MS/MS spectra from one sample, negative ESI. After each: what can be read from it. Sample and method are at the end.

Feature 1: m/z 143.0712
# low (<10%)
61.0175, 124.2746
# high (>50%)
59.0135 [C2H3O2-]
Result: Ion C7H11O3-, likely [M-H]- of C7H12O3; structure open. The spectrum may be mixed. RT = 11.3 min Energy setting: 35.

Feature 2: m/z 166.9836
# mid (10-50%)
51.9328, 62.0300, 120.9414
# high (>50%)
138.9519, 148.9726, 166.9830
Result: Likely inorganic or metal-containing ion. RT = 11.3 min Energy setting: 35.

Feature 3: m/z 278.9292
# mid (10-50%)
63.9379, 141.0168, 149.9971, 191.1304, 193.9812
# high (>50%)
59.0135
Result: Probably not a sample metabolite as such: salt cluster ion, C4H6O8ClNaK-. RT = 11.3 min Energy setting: 35.

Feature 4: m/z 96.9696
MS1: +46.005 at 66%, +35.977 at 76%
# low (<10%)
50.8675, 55.1979, 56.9659, 61.1564
# high (>50%)
60.9928 [CHO3-], 78.9587 [CClO2-]
Result: Ion CH2ClO3-, likely [M-H]- of CH3ClO3; structure open. This scan alone may not settle the call. RT = 11.3 min Energy setting: 35.
Possible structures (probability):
chloromethanetriol, OC(O)(O)Cl as [M-H]- (28%)
Carbonic acid, O=C(O)O as [M+Cl]- (4%)
not listed (68%)

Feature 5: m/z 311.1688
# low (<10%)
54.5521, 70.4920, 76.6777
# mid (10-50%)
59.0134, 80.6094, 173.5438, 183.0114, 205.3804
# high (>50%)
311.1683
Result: Best ion formula, uncertain: C17H27O3S-. This scan alone may not settle the call. The spectrum may be mixed. RT = 11.3 min Energy setting: 35.

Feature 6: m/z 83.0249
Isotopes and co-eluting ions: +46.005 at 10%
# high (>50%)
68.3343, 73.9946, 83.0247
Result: Ion formula C3H3N2O-; adduct and structure open. This scan alone may not settle the call. Some main peaks are unassigned, so the spectrum may be mixed. RT = 11.3 min Energy setting: 35.

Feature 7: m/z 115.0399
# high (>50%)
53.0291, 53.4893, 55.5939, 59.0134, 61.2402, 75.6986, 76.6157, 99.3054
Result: Ion formula C5H7O3-; adduct and structure open. This scan alone may not settle the call. Some main peaks are unassigned, so the spectrum may be mixed. The spectrum may be mixed. RT = 11.3 min Energy setting: 35.

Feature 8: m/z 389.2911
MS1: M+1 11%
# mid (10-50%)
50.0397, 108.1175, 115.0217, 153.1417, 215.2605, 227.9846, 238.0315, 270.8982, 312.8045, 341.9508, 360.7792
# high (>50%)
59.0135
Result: Best ion formula, uncertain: C21H41O6-. Some main peaks are unassigned, so the spectrum may be mixed. RT = 11.3 min Energy setting: 35.

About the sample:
Sample origin: Vibrio cholerae
Mass spectrometer: Thermo Fusion Orbitrap
Study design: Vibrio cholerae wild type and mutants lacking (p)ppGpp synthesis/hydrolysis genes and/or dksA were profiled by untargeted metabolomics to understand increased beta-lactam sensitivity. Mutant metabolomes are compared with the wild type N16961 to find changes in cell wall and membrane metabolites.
Material: bacterial cells
Method: hilic neg
Strain: N16961 background
Study: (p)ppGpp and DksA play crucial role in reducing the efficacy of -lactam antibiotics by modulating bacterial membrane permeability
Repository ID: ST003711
